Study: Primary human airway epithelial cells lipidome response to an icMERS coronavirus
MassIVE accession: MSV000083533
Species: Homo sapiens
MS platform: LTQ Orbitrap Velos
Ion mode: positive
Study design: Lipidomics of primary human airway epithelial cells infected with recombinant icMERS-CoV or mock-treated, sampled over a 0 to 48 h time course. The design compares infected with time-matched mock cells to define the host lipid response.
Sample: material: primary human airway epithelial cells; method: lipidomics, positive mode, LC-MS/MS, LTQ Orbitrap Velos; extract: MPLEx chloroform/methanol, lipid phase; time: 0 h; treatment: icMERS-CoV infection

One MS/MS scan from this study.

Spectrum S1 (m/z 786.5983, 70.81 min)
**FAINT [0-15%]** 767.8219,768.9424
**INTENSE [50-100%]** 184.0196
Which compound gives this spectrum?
Best ion formula, uncertain: C44H85NO8P+. A better scan would help confirm this.
